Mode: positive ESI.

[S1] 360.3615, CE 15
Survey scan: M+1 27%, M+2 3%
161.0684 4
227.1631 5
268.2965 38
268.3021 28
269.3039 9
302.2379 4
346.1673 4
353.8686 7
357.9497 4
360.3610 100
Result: Best ion formula, uncertain: C25H46N+. RT 123 s.

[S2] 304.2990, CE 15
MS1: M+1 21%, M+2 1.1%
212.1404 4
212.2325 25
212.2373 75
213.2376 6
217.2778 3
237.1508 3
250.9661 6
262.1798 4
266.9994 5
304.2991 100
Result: Best ion formula, uncertain: C21H38N+. Class: Benzene and substituted derivatives. (p = 0.69). RT 53 s.
Structure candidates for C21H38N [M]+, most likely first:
  10% Benzododecinium, CCCCCCCCCCCC[N+](C)(C)Cc1ccccc1
  90% other
Fragment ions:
  m/z 304.2991 C21H38N+ (precursor)
  m/z 212.2373 C14H30N+ (C7H8 lost)

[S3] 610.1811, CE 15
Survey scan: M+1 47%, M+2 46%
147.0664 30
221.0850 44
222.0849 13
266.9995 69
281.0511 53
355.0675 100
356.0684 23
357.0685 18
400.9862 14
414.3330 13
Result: Fragments with one fitting formula: 147.0664 C7H7N4+. RT 131 s.

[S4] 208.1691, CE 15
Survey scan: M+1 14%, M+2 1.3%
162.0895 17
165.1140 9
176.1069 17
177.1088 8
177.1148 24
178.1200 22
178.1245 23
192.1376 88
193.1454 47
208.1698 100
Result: Best ion formula, uncertain: C13H22NO+. Another ion of the same compound would help confirm this. (p = 0.66). RT 54 s.
Fragment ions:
  m/z 208.1698 C13H22NO+ (precursor)
  m/z 193.1454 C12H19NO+•
  m/z 192.1376 C12H18NO+ (CH4 lost)
  m/z 165.1140 C10H15NO+•

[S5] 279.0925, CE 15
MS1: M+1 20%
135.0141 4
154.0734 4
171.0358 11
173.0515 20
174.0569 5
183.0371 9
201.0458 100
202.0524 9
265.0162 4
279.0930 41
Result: Tentatively Triphenylphosphine oxide, O=P(c1ccccc1)(c1ccccc1)c1ccccc1 (C18H15OP, [M+H]+). This scan alone may not settle the call. (p = 0.58). RT 75 s.
Structure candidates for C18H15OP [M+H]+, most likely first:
  58% Triphenylphosphine oxide, O=P(c1ccccc1)(c1ccccc1)c1ccccc1
  42% other
Fragment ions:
  m/z 279.0930 C18H16OP+ (precursor)
  m/z 201.0458 C12H10OP+ (C6H6 lost)

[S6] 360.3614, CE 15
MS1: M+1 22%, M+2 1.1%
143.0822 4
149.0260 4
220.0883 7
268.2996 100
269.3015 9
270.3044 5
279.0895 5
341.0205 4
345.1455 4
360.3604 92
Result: Tentatively Cetalkonium, CCCCCCCCCCCCCCCC[N+](C)(C)Cc1ccccc1 or a related isomer (C25H46N, [M]+). Class: Benzene and substituted derivatives. (p = 0.57). RT 156 s.
Structure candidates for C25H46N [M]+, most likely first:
  57% Cetalkonium, CCCCCCCCCCCCCCCC[N+](C)(C)Cc1ccccc1
  43% other
Fragment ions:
  m/z 360.3604 C25H46N+ (precursor)
  m/z 268.2996 C18H38N+ (C7H8 lost)

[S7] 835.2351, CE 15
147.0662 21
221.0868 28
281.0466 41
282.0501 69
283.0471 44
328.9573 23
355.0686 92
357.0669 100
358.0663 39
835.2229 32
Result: Reads as siloxane background ion. This scan alone may not settle the call. (p = 0.93) The spectrum may be mixed. RT 124 s.

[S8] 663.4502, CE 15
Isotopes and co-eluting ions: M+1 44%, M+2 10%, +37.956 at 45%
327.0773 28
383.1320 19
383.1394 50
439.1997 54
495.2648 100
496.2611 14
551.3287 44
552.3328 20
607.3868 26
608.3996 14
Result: Tentatively Tris(2,4-di-tert-butylphenyl)phosphate, CC(C)(C)c1ccc(OP(=O)(Oc2ccc(C(C)(C)C)cc2C(C)(C)C)Oc2ccc(C(C)(C)C)cc2C(C)(C)C)c(C(C)(C)C)c1 or a related isomer (C42H63O4P, [M+H]+). Class: Organic phosphoric acids and derivatives. (p = 0.70). RT 129 s.
Structure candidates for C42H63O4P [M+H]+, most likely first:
  39% Tris(2,4-di-tert-butylphenyl)phosphate, CC(C)(C)c1ccc(OP(=O)(Oc2ccc(C(C)(C)C)cc2C(C)(C)C)Oc2ccc(C(C)(C)C)cc2C(C)(C)C)c(C(C)(C)C)c1
  61% other
Fragment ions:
  m/z 608.3996 C38H57O4P+•
  m/z 551.3287 C34H48O4P+
  m/z 495.2648 C30H40O4P+
  m/z 383.1394 C22H24O4P+
  m/z 327.0773 C18H16O4P+

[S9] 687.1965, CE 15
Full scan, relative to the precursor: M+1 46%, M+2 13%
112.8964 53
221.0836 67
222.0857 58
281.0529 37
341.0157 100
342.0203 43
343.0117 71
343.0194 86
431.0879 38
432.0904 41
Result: No confident match or formula. RT 29 s.

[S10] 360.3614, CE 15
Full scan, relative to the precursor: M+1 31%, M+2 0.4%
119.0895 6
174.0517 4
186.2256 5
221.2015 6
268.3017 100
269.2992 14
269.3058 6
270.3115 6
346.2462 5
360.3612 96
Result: Composition C25H46N+; not identified further. This scan alone may not settle the call. RT 41 s.

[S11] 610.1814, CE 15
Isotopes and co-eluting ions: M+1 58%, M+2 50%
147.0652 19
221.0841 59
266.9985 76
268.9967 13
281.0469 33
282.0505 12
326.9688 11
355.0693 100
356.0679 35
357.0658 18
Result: Reads as siloxane background ion. (p = 0.95). RT 180 s.

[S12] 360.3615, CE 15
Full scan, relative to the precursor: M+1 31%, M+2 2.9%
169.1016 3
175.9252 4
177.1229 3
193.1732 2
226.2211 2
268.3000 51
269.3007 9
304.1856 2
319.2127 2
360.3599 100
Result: Tentatively Cetalkonium, CCCCCCCCCCCCCCCC[N+](C)(C)Cc1ccccc1 or a related isomer (C25H46N, [M]+). Class: Benzene and substituted derivatives. (p = 0.57). RT 172 s.
Structure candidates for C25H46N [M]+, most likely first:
  57% Cetalkonium, CCCCCCCCCCCCCCCC[N+](C)(C)Cc1ccccc1
  43% other
Fragment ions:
  m/z 360.3599 C25H46N+ (precursor)
  m/z 268.3000 C18H38N+ (C7H8 lost)

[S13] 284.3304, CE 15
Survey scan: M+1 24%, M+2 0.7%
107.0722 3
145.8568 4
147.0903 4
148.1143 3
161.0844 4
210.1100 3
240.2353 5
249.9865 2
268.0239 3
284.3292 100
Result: Best ion formula, uncertain: C19H42N+. This scan alone may not settle the call. RT 26 s.

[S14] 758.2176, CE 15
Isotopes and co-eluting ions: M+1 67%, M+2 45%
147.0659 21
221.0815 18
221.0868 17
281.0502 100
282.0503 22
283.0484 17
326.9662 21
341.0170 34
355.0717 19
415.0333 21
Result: Fragments with one fitting formula: 147.0659 C7H7N4+. RT 71 s.

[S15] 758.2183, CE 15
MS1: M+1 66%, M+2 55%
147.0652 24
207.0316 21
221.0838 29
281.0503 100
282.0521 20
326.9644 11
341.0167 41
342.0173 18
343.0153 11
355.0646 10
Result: Reads as siloxane background ion. (p = 0.95). RT 171 s.

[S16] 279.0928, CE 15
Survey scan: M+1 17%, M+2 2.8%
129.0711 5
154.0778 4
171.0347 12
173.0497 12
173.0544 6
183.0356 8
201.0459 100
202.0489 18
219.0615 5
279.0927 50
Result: Tentatively Triphenylphosphine oxide, O=P(c1ccccc1)(c1ccccc1)c1ccccc1 (C18H15OP, [M+H]+). Class: Benzene and substituted derivatives. This scan alone may not settle the call. (p = 0.70). RT 138 s.
Structure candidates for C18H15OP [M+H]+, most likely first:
  70% Triphenylphosphine oxide, O=P(c1ccccc1)(c1ccccc1)c1ccccc1
  30% other
Fragment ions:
  m/z 279.0927 C18H16OP+ (precursor)
  m/z 201.0459 C12H10OP+ (C6H6 lost)

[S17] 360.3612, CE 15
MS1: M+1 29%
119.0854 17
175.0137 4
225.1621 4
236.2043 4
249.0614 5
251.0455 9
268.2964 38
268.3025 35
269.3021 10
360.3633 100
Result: Best ion formula, uncertain: C25H46N+. This scan alone may not settle the call. RT 74 s.

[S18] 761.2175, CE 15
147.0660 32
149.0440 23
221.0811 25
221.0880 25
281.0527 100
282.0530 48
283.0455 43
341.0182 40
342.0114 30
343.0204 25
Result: Fragments with one fitting formula: 149.0440 C5H9O5+, 147.0660 C7H7N4+. The spectrum may be mixed. RT 29 s.

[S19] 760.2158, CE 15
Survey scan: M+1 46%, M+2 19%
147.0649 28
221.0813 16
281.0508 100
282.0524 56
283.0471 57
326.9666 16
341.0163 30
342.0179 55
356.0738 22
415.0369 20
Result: Reads as siloxane background ion. (p = 0.95). RT 120 s.

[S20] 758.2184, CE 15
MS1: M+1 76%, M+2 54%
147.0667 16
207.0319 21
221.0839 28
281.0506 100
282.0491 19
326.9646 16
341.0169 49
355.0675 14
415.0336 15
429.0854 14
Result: Fragments with one fitting formula: 147.0667 C7H7N4+. RT 54 s.

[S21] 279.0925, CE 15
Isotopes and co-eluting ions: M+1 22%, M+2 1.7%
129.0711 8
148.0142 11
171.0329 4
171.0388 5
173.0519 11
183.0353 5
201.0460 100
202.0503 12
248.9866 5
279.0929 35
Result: Tentatively Triphenylphosphine oxide, O=P(c1ccccc1)(c1ccccc1)c1ccccc1 (C18H15OP, [M+H]+). Class: Benzene and substituted derivatives. This scan alone may not settle the call. (p = 0.70). RT 58 s.
Structure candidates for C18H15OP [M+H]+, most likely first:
  70% Triphenylphosphine oxide, O=P(c1ccccc1)(c1ccccc1)c1ccccc1
  30% other
Fragment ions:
  m/z 279.0929 C18H16OP+ (precursor)
  m/z 201.0460 C12H10OP+ (C6H6 lost)

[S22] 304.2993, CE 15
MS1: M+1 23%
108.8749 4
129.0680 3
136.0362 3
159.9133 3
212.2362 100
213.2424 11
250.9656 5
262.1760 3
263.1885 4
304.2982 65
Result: [M]+ of C21H38N: Benzododecinium, CCCCCCCCCCCC[N+](C)(C)Cc1ccccc1, or an isomer much like it. Class: Benzene and substituted derivatives. This scan alone may not settle the call. (p = 0.92). RT 151 s.
Structure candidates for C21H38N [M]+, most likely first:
  92% Benzododecinium, CCCCCCCCCCCC[N+](C)(C)Cc1ccccc1
  8% other
Fragment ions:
  m/z 304.2982 C21H38N+ (precursor)
  m/z 212.2362 C14H30N+ (C7H8 lost)

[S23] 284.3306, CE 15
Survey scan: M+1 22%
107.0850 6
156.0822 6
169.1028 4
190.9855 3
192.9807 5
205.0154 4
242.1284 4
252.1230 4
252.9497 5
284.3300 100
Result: Best ion formula, uncertain: C19H42N+. RT 128 s.

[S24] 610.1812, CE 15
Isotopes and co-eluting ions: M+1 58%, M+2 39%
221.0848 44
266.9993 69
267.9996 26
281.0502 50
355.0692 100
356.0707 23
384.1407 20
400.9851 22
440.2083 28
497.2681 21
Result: Unassigned. RT 75 s.

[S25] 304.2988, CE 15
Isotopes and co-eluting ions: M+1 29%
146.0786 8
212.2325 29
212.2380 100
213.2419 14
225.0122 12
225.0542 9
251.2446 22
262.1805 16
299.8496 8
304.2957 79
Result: Tentatively Benzododecinium, CCCCCCCCCCCC[N+](C)(C)Cc1ccccc1 or a related isomer (C21H38N, [M]+). This scan alone may not settle the call. (p = 0.52). RT 119 s.
Structure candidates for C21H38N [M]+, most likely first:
  52% Benzododecinium, CCCCCCCCCCCC[N+](C)(C)Cc1ccccc1
  48% other
Fragment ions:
  m/z 212.2380 C14H30N+ (C7H8 lost)

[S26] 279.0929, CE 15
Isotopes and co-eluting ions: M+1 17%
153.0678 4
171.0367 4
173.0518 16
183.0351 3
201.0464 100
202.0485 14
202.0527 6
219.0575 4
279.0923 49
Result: Tentatively Triphenylphosphine oxide, O=P(c1ccccc1)(c1ccccc1)c1ccccc1 (C18H15OP, [M+H]+). Class: Benzene and substituted derivatives. This scan alone may not settle the call. (p = 0.54). RT 169 s.
Structure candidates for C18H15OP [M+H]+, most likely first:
  54% Triphenylphosphine oxide, O=P(c1ccccc1)(c1ccccc1)c1ccccc1
  46% other
Fragment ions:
  m/z 279.0923 C18H16OP+ (precursor)
  m/z 201.0464 C12H10OP+ (C6H6 lost)

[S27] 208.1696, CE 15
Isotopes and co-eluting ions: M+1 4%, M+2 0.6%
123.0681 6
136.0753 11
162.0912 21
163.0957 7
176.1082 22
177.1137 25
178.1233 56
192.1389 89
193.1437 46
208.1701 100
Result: Fragments with one fitting formula: 136.0753 C8H10NO+. RT 121 s.

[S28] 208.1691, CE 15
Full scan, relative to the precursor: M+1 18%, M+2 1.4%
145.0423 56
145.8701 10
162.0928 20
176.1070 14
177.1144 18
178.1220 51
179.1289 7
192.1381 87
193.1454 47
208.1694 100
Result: Best ion formula, uncertain: C13H22NO+. Another ion of the same compound would help confirm this. (p = 0.81). RT 37 s.
Fragment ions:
  m/z 208.1694 C13H22NO+ (precursor)
  m/z 193.1454 C12H19NO+•
  m/z 192.1381 C12H18NO+ (CH4 lost)
  m/z 178.1220 C11H16NO+ (C2H6 lost)

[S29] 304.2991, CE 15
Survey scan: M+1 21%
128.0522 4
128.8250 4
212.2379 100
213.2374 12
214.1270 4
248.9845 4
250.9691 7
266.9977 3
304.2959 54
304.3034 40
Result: Tentatively Benzododecinium, CCCCCCCCCCCC[N+](C)(C)Cc1ccccc1 or a related isomer (C21H38N, [M]+). Class: Benzene and substituted derivatives. (p = 0.69). RT 36 s.
Structure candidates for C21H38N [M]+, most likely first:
  34% Benzododecinium, CCCCCCCCCCCC[N+](C)(C)Cc1ccccc1
  66% other
Fragment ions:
  m/z 304.2959 C21H38N+ (precursor)
  m/z 212.2379 C14H30N+ (C7H8 lost)

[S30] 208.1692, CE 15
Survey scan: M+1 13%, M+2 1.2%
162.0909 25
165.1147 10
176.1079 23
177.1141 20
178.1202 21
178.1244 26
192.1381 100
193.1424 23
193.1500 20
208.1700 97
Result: Best ion formula, uncertain: C13H22NO+. This scan alone may not settle the call. RT 70 s.

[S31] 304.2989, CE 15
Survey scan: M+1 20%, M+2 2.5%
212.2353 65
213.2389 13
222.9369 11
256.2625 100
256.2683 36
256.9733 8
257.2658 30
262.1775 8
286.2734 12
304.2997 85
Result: Best ion formula, uncertain: C21H38N+. This scan alone may not settle the call. RT 103 s.

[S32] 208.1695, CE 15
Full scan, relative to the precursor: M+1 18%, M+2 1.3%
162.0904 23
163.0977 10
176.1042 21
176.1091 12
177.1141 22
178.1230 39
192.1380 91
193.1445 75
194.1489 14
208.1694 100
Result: Composition C13H22NO+; not identified further. This scan alone may not settle the call. RT 152 s.

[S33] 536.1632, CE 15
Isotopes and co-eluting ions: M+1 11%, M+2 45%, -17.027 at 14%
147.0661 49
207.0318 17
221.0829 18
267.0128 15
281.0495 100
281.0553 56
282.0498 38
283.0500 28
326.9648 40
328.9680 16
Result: Reads as siloxane background ion. (p = 0.95). RT 66 s.

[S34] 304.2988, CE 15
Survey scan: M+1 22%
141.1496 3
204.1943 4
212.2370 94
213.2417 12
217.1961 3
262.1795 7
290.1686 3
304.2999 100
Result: Tentatively Benzododecinium, CCCCCCCCCCCC[N+](C)(C)Cc1ccccc1 or a related isomer (C21H38N, [M]+). Class: Benzene and substituted derivatives. This scan alone may not settle the call. (p = 0.52). RT 134 s.
Structure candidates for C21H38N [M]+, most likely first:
  52% Benzododecinium, CCCCCCCCCCCC[N+](C)(C)Cc1ccccc1
  48% other
Fragment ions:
  m/z 304.2999 C21H38N+ (precursor)
  m/z 212.2370 C14H30N+ (C7H8 lost)

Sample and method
Acquired on: Waters SYNAPT G2-S
